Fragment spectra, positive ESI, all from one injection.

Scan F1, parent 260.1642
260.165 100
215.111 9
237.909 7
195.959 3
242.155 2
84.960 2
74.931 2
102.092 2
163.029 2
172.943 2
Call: Best ion formula, uncertain: C16H22NO2+. It comes off at 1.5 min.

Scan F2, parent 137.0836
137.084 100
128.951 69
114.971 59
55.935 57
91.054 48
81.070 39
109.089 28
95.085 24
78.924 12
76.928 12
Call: Mass differences fit CO to 109.089. By mass alone: 95.085 C7H11+, 91.054 C7H7+, 81.070 C6H9+. Often a marker: 91.054 (benzyl or tropylium); isomers are possible. Formula: undetermined. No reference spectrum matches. It comes off at 1.5 min.

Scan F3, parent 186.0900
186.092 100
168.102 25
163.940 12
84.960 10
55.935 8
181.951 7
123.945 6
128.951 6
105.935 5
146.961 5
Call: Formula: undetermined. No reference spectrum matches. It comes off at 1.5 min.

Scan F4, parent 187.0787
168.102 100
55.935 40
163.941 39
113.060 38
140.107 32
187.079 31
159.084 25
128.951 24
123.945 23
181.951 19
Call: Mass differences fit CO to 159.084. Formula: undetermined. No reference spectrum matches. It comes off at 1.7 min.

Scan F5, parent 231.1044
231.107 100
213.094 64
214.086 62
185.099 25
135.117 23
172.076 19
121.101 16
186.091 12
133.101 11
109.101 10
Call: Mass differences fit H2O to 213.094, CH2O2 to 185.099. By mass alone: 135.117 C10H15+, 121.101 C9H13+, 109.101 C8H13+. Formula: undetermined. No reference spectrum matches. It comes off at 1.9 min.

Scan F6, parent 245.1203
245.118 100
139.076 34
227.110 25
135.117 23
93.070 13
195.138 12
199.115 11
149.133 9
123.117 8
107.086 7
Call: Mass differences fit H2O to 227.110, CH2O2 to 199.115. Tentative formulas, best first: C12H21O3S+, score 0.86. Under C12H21O3S+: fragments: 227.110 C12H19O2S+, 199.115 C11H19OS+, 195.138 C12H19O2+, 149.133 C11H17+, 139.076 C8H11O2+, 135.117 C10H15+, 123.117 C9H15+, 107.086 C8H11+, 93.070 C7H9+. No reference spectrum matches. It comes off at 1.9 min.

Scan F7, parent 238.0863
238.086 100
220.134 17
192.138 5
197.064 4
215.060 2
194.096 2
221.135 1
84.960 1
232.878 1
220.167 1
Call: Best ion formula, uncertain: C15H12NO2+. Another ion of the same compound would help confirm this. It comes off at 1.9 min.

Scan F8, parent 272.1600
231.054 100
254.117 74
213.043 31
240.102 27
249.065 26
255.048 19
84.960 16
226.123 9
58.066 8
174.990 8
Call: By mass alone: 58.066 C3H8N+. Formula: undetermined. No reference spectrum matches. It comes off at 2.0 min.

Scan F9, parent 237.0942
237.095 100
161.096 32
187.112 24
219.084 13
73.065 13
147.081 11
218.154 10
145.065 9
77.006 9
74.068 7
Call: Mass differences fit H2O to 219.084. Tentative formulas, best first: C13H17O2S+, score 0.87. Under C13H17O2S+: peaks explained: 219.084 C13H15OS+, 187.112 C13H15O+, 161.096 C11H13O+, 147.081 C10H11O+, 145.065 C10H9O+, 77.006 C2H5OS+, 73.065 C4H9O+. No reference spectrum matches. It comes off at 2.2 min.

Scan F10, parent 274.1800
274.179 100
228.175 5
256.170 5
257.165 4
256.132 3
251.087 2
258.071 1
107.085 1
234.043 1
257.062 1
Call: Likely formula C17H23NO2 ([M+H]+, ion C17H24NO2+). It comes off at 2.3 min.

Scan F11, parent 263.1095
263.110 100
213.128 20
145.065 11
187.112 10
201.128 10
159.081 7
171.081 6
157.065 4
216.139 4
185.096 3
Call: Tentative formulas, best first: C15H19O2S+, score 0.34. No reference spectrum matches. It comes off at 2.4 min.

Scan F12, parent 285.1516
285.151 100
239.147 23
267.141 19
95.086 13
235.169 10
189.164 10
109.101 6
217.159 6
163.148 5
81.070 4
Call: Likely formula C15H24O3S ([M+H]+, ion C15H25O3S+). It comes off at 2.4 min.
Peak formulas, by exact mass: 81.070 C6H9+; 95.086 C7H11+ loss of C8H14O3S; 109.101 C8H13+ loss of C7H12O3S; 163.148 C12H19+ loss of C3H6O3S; 189.164 C14H21+ loss of CH4O3S; 217.159 C15H21O+ loss of H4O2S; 235.169 C15H23O2+ loss of H2OS; 239.147 C14H23OS+ loss of CH2O2; 267.141 C15H23O2S+ loss of H2O; 285.151 precursor

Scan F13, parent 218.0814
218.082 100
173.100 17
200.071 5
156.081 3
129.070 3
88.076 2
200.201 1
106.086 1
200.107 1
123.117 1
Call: Best ion formula, uncertain: C12H12NO3+. This spectrum alone may not be enough to confirm it. It comes off at 2.4 min.

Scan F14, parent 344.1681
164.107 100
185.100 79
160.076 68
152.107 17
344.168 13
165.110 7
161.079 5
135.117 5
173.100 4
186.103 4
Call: Tentative formulas, best first: C20H26NO2S+, score 0.57. The first would be C20H25NO2S as [M+H]+. Under C20H26NO2S+: peaks explained: 185.100 C10H17OS+, 173.100 C9H17OS+, 164.107 C10H14NO+, 160.076 C10H10NO+, 152.107 C9H14NO+, 135.117 C10H15+. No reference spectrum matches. It comes off at 2.4 min.

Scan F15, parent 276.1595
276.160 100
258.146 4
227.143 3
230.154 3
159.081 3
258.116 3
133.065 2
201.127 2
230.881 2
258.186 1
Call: Composition C16H22NO3+; not identified further. It comes off at 2.5 min.
Peak formulas, by exact mass: 133.065 C9H9O+ loss of C7H13NO2; 159.081 C11H11O+ loss of C5H11NO2; 201.127 C14H17O+ loss of C2H5NO2; 230.154 C15H20NO+ loss of CH2O2; 276.160 precursor

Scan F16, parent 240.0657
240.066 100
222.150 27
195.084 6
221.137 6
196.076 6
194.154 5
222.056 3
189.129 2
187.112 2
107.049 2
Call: Mass differences fit H2O to 222.056, CO2 to 196.076. Formula: undetermined. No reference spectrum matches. It comes off at 2.5 min.

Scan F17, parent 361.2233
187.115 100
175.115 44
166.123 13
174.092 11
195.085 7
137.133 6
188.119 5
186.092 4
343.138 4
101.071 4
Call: By mass alone: 166.123 C10H16NO+, 137.133 C10H17+. Formula: undetermined. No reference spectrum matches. It comes off at 2.6 min.

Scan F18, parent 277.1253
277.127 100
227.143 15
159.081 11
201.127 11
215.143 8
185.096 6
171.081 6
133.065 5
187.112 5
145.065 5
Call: Best ion formula, uncertain: C16H21O2S+. It comes off at 2.6 min.
Peak formulas, by exact mass: 133.065 C9H9O+ loss of C7H12OS; 145.065 C10H9O+ loss of C6H12OS; 159.081 C11H11O+ loss of C5H10OS; 171.081 C12H11O+ loss of C4H10OS; 185.096 C13H13O+ loss of C3H8OS; 187.112 C13H15O+ loss of C3H6OS; 201.127 C14H17O+ loss of C2H4OS; 215.143 C15H19O+ loss of CH2OS; 227.143 C16H19O+ loss of H2OS; 277.127 precursor

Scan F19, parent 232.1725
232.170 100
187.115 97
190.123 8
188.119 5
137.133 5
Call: Best ion formula, uncertain: C15H22NO+. It comes off at 2.7 min.

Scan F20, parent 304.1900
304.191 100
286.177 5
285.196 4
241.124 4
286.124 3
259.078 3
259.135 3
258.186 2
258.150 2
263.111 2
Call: Best ion formula, uncertain: C18H26NO3+. A better scan would help confirm this. It comes off at 2.7 min.

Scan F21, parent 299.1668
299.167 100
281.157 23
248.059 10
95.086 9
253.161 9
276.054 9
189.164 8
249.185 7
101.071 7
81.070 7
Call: Mass differences fit H2O to 281.157, CH2O2 to 253.161. By mass alone: 95.086 C7H11+, 81.070 C6H9+. Formula: undetermined. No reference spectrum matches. It comes off at 2.7 min.

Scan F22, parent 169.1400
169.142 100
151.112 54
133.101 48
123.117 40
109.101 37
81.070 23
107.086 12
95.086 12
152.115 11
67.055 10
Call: Formula: undetermined. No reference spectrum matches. It comes off at 2.7 min.

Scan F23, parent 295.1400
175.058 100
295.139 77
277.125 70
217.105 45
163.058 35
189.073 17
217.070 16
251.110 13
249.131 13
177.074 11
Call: Best ion formula, uncertain: C13H19N4O4+. It comes off at 2.9 min.

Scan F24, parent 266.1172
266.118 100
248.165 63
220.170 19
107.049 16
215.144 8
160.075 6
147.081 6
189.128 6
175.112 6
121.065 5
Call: By mass alone: 121.065 C8H9O+. Formula: undetermined. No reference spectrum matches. It comes off at 2.9 min.

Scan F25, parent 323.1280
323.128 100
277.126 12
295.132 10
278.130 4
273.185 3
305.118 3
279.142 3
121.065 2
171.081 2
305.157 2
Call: Composition C20H19O4+; not identified further. It comes off at 2.9 min.

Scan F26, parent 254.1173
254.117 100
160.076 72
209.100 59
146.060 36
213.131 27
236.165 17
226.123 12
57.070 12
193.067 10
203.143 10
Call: Likely formula C16H15NO2 ([M+H]+, ion C16H16NO2+). It comes off at 3.0 min.
Peak formulas, by exact mass: 57.070 C4H9+ loss of C12H7NO2; 146.060 C9H8NO+ loss of C7H8O; 160.076 C10H10NO+ loss of C6H6O; 226.123 C15H16NO+ loss of CO; 254.117 precursor

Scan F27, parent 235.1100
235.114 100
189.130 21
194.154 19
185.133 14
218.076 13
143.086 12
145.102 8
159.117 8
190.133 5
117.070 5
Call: By mass alone: 159.117 C12H15+, 145.102 C11H13+, 143.086 C11H11+, 117.070 C9H9+. Formula: undetermined. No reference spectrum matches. It comes off at 3.1 min.

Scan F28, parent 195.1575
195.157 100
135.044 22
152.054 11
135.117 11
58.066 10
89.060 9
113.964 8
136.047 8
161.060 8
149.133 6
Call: Composition C12H20NO+; not identified further. The selected precursor is its M+1 isotope peak. It comes off at 3.1 min.

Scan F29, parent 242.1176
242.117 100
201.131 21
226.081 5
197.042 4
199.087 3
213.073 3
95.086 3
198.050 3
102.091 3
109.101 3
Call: Best ion formula, uncertain: C15H16NO2+. It comes off at 3.1 min.

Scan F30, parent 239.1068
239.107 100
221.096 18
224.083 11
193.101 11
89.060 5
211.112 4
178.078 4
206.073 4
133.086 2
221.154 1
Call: Best ion formula, uncertain: C16H15O2+. This spectrum alone may not be enough to confirm it. It comes off at 3.2 min.
Peak formulas, by exact mass: 178.078 C14H10+•; 193.101 C15H13+ loss of CH2O2; 206.073 C15H10O+•; 211.112 C15H15O+ loss of CO; 221.096 C16H13O+ loss of H2O; 224.083 C15H12O2+•; 239.107 precursor

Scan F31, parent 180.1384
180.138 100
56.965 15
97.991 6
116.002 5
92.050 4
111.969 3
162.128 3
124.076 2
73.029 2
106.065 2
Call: Best ion formula, uncertain: C11H18NO+. It comes off at 3.3 min.

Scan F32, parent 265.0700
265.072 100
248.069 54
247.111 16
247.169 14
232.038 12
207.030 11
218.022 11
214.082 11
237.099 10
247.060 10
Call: Mass differences fit H2O to 247.060. Tentative formulas, best first: C13H13O6+, score 0.85. The first would be C13H12O6 as [M+H]+. Under C13H13O6+: assigned ions: 247.060 C13H11O5+, 207.030 C10H7O5+. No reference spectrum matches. It comes off at 3.5 min.

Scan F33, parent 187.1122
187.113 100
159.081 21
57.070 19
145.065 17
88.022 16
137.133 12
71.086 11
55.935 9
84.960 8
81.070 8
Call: Best ion formula, uncertain: C13H15O+. It comes off at 3.5 min.

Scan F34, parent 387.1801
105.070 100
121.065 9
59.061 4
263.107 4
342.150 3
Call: Likely formula C22H26O6 ([M+H]+, ion C22H27O6+). A better scan would help confirm this. It comes off at 3.6 min.
Peak formulas, by exact mass: 105.070 C8H9+; 121.065 C8H9O+
Possible structures for C22H26O6 [M+H]+ (probability): Cc1ccc(C2OC3COC(c4ccc(C)cc4)OC3C(C(O)CO)O2)cc1 36%; CC1(c2ccccc2)OC2COC(C)(c3ccccc3)OC2C(C(O)CO)O1 5%; Cc1ccc(COC2OC3COC(c4ccc(C)cc4)OC3C(O)C2O)cc1 5%; Cc1ccc(C2OCC(C3OC(c4ccc(C)cc4)OC3C(O)CO)O2)cc1 4%; Tofogliflozin, CCc1ccc(Cc2ccc3c(c2)C2(OC3)OC(CO)C(O)C(O)C2O)cc1 3%; something else 47%

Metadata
Source given for the study: environmental samples
MS platform: Q Exactive
Preparation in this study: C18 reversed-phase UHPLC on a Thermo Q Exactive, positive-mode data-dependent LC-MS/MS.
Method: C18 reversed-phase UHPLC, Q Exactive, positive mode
Project: EMP 500 Metabolomics
